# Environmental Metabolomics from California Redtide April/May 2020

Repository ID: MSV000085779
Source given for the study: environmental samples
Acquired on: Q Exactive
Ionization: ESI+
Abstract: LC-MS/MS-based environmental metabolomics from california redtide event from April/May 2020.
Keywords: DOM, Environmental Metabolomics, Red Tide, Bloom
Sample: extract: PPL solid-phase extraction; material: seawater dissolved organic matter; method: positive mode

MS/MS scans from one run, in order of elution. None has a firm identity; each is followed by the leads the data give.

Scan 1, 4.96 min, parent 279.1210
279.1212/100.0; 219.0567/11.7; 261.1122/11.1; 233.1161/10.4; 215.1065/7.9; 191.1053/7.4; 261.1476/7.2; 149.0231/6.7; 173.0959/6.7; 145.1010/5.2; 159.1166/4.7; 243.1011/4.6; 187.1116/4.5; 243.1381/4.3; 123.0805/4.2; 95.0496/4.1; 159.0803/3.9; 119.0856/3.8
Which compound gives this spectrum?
Losses from the precursor: H2O to 261.1122, 2 H2O to 243.1011, CH2O2 to 233.1161, CH2O2 + H2O to 215.1065. Low-mass fragments fit 159.1166 C12H15+, 123.0805 C8H11O+, 119.0856 C9H11+, 95.0496 C6H7O+.

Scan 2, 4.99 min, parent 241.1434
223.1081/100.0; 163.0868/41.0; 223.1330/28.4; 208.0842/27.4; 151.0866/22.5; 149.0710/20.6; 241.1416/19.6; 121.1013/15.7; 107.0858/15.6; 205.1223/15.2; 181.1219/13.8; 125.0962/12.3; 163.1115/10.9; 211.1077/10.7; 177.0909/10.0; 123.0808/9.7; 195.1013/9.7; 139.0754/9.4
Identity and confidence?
C13H21O4+; most likely C13H20O4 as [M+H]+. No structure assigned. Much of the strong signal is not assigned to this ion.

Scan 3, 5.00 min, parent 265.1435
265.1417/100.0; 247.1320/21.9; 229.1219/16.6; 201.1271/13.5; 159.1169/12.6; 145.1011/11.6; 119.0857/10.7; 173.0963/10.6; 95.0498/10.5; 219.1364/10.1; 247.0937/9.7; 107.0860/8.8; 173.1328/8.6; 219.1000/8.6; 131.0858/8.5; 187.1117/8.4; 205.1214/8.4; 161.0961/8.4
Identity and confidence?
Losses from the precursor: 2 H2O to 229.1219, CH2O2 + H2O to 201.1271, C6H10O4 to 119.0857. Low-mass fragments fit 173.1328 C13H17+, 159.1169 C12H15+, 131.0858 C10H11+, 119.0857 C9H11+, 107.0860 C8H11+, 95.0498 C6H7O+.

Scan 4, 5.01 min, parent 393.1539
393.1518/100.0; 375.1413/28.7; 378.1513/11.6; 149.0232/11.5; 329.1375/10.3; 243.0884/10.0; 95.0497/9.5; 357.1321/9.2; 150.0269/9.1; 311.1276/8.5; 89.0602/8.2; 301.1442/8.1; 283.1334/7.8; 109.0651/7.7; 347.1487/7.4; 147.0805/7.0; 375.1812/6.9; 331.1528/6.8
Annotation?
Losses from the precursor: CH2O2 to 347.1487. Low-mass fragments fit 109.0651 C7H9O+, 95.0497 C6H7O+, 89.0602 C4H9O2+.

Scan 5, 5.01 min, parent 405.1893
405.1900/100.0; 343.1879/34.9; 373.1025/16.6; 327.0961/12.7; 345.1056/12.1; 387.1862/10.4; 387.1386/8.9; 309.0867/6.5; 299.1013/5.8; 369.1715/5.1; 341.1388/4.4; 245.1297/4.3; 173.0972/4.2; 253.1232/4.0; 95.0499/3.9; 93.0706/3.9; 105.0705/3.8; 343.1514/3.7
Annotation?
Low-mass fragments fit 105.0705 C8H9+, 95.0499 C6H7O+, 93.0706 C7H9+.

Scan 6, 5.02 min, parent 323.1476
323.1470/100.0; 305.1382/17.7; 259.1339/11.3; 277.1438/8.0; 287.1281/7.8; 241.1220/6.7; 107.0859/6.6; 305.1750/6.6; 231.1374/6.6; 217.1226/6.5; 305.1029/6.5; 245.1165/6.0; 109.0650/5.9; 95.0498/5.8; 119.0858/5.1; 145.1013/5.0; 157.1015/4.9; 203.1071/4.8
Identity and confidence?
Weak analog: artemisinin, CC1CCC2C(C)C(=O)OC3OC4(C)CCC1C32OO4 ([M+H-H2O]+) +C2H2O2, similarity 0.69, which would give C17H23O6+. Formula candidates: C17H23O6+ (score 0.81, explains 80%). Top candidate: [M+H]+ of C17H22O6. Assuming C17H23O6+: fragment formulas: 305.1382 C17H21O5+, 287.1281 C17H19O4+, 277.1438 C16H21O4+, 259.1339 C16H19O3+, 241.1220 C16H17O2+, 231.1374 C15H19O2+, 217.1226 C14H17O2+, 203.1071 C13H15O2+, 157.1015 C12H13+, 119.0858 C9H11+, 109.0650 C7H9O+, 107.0859 C8H11+, 95.0498 C6H7O+. Losses from the precursor: H2O to 305.1382, 2 H2O to 287.1281, CH2O2 to 277.1438.

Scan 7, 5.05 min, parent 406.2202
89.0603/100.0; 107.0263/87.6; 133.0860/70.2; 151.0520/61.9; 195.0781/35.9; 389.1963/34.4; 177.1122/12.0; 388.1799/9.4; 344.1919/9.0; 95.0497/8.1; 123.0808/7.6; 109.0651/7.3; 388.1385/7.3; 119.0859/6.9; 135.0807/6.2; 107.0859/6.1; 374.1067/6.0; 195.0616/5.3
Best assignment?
[M+NH4]+ of C16H33ClO8; best candidate, uncertain: OCCOCCOCCOCCOCCOCCOCCOCCCl.
Chance of each structure for C16H33ClO8 [M+NH4]+: OCCOCCOCCOCCOCCOCCOCCOCCCl, p=0.65 | not listed, p=0.35
Annotated peaks: 195.0781 C8H16ClO3+ | 177.1122 C8H17O4+ | 151.0520 C6H12ClO2+ | 123.0808 C8H11O+ | 119.0859 C9H11+ | 109.0651 C7H9O+ | 107.0859 C8H11+ | 107.0263 C4H8ClO+ | 95.0497 C6H7O+ | 89.0603 C4H9O2+

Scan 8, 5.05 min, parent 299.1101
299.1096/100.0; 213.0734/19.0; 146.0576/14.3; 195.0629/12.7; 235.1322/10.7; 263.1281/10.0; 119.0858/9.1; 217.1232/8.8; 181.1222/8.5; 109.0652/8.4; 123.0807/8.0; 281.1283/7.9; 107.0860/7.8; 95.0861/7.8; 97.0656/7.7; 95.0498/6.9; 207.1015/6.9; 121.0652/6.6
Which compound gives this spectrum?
Ion formula probably C12H20NaO7+. This scan alone may not settle the call.
Annotated peaks: 299.1096 precursor | 213.0734 C8H14NaO5+ | 207.1015 C12H15O3+ | 195.0629 C8H12NaO4+ | 181.1222 C11H17O2+ | 123.0807 C8H11O+ | 121.0652 C8H9O+ | 119.0858 C9H11+ | 109.0652 C7H9O+ | 107.0860 C8H11+ | 97.0656 C6H9O+ | 95.0861 C7H11+ | 95.0498 C6H7O+

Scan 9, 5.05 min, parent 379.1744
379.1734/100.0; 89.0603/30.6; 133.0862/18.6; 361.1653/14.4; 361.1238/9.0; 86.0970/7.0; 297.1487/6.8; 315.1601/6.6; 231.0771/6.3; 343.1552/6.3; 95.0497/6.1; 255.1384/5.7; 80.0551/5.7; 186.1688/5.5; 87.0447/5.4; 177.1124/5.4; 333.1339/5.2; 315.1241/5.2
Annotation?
Losses from the precursor: H2O to 361.1653, 2 H2O to 343.1552, C2H6O to 333.1339, CH2O2 + H2O to 315.1601. Low-mass fragments fit 95.0497 C6H7O+, 89.0603 C4H9O2+, 87.0447 C4H7O2+, 86.0970 C5H12N+.

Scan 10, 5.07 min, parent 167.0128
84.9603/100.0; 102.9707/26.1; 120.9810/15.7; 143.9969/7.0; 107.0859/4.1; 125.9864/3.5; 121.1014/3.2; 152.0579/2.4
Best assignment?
Likely inorganic or metal-containing ion.

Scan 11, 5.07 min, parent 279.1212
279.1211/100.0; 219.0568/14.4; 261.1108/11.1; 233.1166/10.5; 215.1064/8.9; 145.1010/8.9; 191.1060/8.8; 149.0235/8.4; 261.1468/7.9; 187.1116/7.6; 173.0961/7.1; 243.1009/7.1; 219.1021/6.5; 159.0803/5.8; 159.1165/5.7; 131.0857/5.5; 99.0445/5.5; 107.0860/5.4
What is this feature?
Ion formula probably C13H20NaO5+. Another ion of the same compound would help confirm this.
Annotated peaks: 279.1211 precursor | 261.1108 C13H18NaO4+ | 219.1021 C13H15O3+ | 187.1116 C13H15O+ | 173.0961 C12H13O+ | 159.1165 C12H15+ | 159.0803 C11H11O+ | 149.0235 C8H5O3+ | 131.0857 C10H11+ | 107.0860 C8H11+ | 99.0445 C5H7O2+

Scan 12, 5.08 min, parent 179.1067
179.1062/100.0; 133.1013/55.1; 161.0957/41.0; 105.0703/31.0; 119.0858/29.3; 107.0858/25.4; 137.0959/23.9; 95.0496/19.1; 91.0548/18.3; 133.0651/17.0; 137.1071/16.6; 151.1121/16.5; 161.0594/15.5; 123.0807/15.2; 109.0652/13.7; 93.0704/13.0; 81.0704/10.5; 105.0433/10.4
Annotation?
C11H15O2+; most likely C11H14O2 as [M+H]+. No structure assigned.
Chance of each structure: Loliolide, CC1(C)CC(O)CC2(C)OC(=O)C=C12 as [M+H-H2O]+, p=0.19 | 4a,7-dimethyl-6,8a-dihydro-5H-chromen-2-one, CC1=CC2OC(=O)C=CC2(C)CC1 as [M+H]+, p=0.04 | not listed, p=0.77
Annotated peaks: 179.1062 precursor | 161.0957 C11H13O+ | 151.1121 C10H15O+ | 137.0959 C9H13O+ | 133.0651 C9H9O+ | 123.0807 C8H11O+ | 119.0858 C9H11+ | 109.0652 C7H9O+ | 107.0858 C8H11+ | 105.0703 C8H9+ | 95.0496 C6H7O+ | 93.0704 C7H9+ | 91.0548 C7H7+ | 81.0704 C6H9+

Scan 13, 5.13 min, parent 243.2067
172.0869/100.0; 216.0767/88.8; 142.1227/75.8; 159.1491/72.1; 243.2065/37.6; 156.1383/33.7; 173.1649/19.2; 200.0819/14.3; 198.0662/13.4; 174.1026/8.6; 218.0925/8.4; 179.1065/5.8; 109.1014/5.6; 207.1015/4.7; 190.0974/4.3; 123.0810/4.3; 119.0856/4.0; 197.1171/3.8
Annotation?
C13H27N2O2+; most likely C13H26N2O2 as [M+H]+. No structure assigned.

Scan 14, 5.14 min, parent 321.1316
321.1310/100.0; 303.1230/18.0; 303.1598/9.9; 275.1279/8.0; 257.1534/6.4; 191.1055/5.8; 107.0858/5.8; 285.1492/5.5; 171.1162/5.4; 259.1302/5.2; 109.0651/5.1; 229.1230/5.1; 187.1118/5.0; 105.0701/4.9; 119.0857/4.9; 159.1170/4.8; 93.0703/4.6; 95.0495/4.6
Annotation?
Ion formula probably C15H22NaO6+.
Annotated peaks: 321.1310 precursor | 259.1302 C14H20NaO3+ | 229.1230 C15H17O2+ | 191.1055 C10H16NaO2+ | 187.1118 C13H15O+ | 171.1162 C13H15+ | 159.1170 C12H15+ | 119.0857 C9H11+ | 109.0651 C7H9O+ | 107.0858 C8H11+ | 105.0701 C8H9+ | 95.0495 C6H7O+ | 93.0703 C7H9+

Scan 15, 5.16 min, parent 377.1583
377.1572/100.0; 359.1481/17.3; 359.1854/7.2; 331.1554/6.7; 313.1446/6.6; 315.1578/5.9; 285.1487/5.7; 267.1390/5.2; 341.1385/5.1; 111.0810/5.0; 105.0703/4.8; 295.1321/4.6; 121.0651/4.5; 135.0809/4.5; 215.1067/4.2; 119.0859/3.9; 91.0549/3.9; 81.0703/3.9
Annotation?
Losses from the precursor: H2O to 359.1481, 2 H2O to 341.1385, C6H10O5 to 215.1067. Low-mass fragments fit 121.0651 C8H9O+, 119.0859 C9H11+, 111.0810 C7H11O+, 105.0703 C8H9+, 91.0549 C7H7+, 81.0703 C6H9+.

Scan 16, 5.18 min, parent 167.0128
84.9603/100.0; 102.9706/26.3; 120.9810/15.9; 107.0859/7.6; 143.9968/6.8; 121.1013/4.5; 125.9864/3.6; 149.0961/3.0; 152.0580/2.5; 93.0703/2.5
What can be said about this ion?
Likely inorganic or metal-containing ion.

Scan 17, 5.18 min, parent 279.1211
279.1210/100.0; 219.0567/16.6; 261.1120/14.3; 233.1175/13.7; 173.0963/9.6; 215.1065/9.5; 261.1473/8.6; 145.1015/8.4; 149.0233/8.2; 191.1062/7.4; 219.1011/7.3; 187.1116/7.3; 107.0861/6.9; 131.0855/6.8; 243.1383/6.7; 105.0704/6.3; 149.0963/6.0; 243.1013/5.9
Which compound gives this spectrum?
Ion formula probably C13H20NaO5+. Another ion of the same compound would help confirm this.
Annotated peaks: 279.1210 precursor | 219.1011 C13H15O3+ | 191.1062 C12H15O2+ | 187.1116 C13H15O+ | 173.0963 C12H13O+ | 149.0963 C10H13O+ | 149.0233 C8H5O3+ | 131.0855 C10H11+ | 107.0861 C8H11+ | 105.0704 C8H9+

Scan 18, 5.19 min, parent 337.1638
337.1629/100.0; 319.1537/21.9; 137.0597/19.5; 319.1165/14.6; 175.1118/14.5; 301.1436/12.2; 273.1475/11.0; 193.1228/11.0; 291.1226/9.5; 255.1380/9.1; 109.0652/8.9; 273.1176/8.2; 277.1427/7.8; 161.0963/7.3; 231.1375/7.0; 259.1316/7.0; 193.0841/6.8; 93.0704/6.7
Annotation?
Losses from the precursor: H2O to 319.1537, 2 H2O to 301.1436, CH2O2 + H2O to 273.1475, C6H10O5 to 175.1118. Low-mass fragments fit 109.0652 C7H9O+, 93.0704 C7H9+.

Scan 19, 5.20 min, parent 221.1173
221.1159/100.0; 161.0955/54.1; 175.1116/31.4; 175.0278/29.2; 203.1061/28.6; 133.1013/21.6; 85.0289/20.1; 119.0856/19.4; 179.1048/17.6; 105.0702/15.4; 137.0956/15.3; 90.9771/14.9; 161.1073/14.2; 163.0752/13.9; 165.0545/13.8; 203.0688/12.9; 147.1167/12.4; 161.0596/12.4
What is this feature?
Losses from the precursor: H2O to 203.1061, CH2O2 to 175.1116, C4H8 to 165.0545, C2H4O2 to 161.0955. Low-mass fragments fit 161.1073 C10H13N2+, 147.1167 C11H15+, 119.0856 C9H11+, 105.0702 C8H9+, 85.0289 C4H5O2+.

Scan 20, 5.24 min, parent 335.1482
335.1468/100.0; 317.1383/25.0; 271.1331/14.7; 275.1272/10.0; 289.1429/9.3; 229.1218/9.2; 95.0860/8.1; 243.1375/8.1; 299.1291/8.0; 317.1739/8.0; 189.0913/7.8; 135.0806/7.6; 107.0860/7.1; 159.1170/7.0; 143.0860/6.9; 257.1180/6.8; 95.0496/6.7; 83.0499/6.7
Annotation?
Losses from the precursor: H2O to 317.1383, CH2O2 to 289.1429, C2H4O2 to 275.1272, CH2O2 + H2O to 271.1331. Low-mass fragments fit 159.1170 C12H15+, 143.0860 C11H11+, 107.0860 C8H11+, 95.0860 C7H11+, 95.0496 C6H7O+, 83.0499 C5H7O+.

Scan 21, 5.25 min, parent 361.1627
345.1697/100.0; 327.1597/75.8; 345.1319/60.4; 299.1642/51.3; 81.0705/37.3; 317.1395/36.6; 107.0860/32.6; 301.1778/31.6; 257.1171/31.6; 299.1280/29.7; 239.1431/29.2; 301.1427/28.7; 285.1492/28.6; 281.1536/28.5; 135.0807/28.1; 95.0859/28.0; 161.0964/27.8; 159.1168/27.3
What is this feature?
Ion formula probably C20H25O6+. Another ion of the same compound would help confirm this.
Annotated peaks: 317.1395 C18H21O5+ | 299.1642 C19H23O3+ | 299.1280 C18H19O4+ | 285.1492 C18H21O3+ | 281.1536 C19H21O2+ | 257.1171 C16H17O3+ | 239.1431 C17H19O+ | 161.0964 C11H13O+ | 159.1168 C12H15+ | 107.0860 C8H11+ | 95.0859 C7H11+ | 81.0705 C6H9+

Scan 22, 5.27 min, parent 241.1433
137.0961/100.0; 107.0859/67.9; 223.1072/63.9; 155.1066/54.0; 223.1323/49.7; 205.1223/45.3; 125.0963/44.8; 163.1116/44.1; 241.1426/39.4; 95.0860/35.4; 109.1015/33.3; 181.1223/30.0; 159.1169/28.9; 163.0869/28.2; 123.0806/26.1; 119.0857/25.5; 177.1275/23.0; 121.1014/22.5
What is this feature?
C13H21O4+; most likely C13H20O4 as [M+H]+. No structure assigned.
Annotated peaks: 241.1426 precursor | 223.1323 C13H19O3+ | 205.1223 C13H17O2+ | 181.1223 C11H17O2+ | 177.1275 C12H17O+ | 163.1116 C11H15O+ | 159.1169 C12H15+ | 155.1066 C9H15O2+ | 137.0961 C9H13O+ | 125.0963 C8H13O+ | 123.0806 C8H11O+ | 119.0857 C9H11+ | 109.1015 C8H13+ | 107.0859 C8H11+ | 95.0860 C7H11+

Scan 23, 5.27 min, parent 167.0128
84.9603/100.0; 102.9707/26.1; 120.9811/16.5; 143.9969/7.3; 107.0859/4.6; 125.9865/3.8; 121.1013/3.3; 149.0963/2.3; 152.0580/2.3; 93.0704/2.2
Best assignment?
Likely inorganic or metal-containing ion.

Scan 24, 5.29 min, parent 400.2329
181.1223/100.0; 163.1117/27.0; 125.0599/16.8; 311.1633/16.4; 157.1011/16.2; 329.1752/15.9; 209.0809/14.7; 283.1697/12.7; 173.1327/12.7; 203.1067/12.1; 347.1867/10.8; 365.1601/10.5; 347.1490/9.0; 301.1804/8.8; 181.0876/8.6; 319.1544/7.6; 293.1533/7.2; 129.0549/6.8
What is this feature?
Ion formula probably C20H34NO7+. This scan alone may not settle the call.
Annotated peaks: 347.1867 C20H27O5+ | 329.1752 C20H25O4+ | 319.1544 C18H23O5+ | 301.1804 C19H25O3+ | 283.1697 C19H23O2+ | 209.0809 C11H13O4+ | 203.1067 C13H15O2+ | 181.1223 C11H17O2+ | 173.1327 C13H17+ | 163.1117 C11H15O+ | 157.1011 C12H13+ | 129.0549 C6H9O3+ | 125.0599 C7H9O2+

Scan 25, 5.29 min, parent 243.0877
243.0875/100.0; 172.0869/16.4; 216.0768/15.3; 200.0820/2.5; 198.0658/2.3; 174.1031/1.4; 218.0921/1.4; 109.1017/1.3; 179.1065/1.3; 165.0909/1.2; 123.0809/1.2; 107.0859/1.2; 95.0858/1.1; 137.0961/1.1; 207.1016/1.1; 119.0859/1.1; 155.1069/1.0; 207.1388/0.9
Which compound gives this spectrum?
[M+H]+ of C12H10N4O2, probably lumichrome, Cc1cc2nc3[nH]c(=O)[nH]c(=O)c3nc2cc1C. Class: Pteridines and derivatives.
Chance of each structure for C12H10N4O2 [M+H]+: lumichrome, Cc1cc2nc3[nH]c(=O)[nH]c(=O)c3nc2cc1C, p=0.76 | 8,9-dimethyl-1H-pyrimido[5,4-c]cinnoline-2,4-dione, Cc1cc2nnc3c(=O)[nH]c(=O)[nH]c3c2cc1C, p=0.05 | not listed, p=0.19
Annotated peaks: 243.0875 precursor | 216.0768 C11H10N3O2+ | 200.0820 C11H10N3O+ | 198.0658 C11H8N3O+ | 172.0869 C10H10N3+ | 119.0859 C9H11+
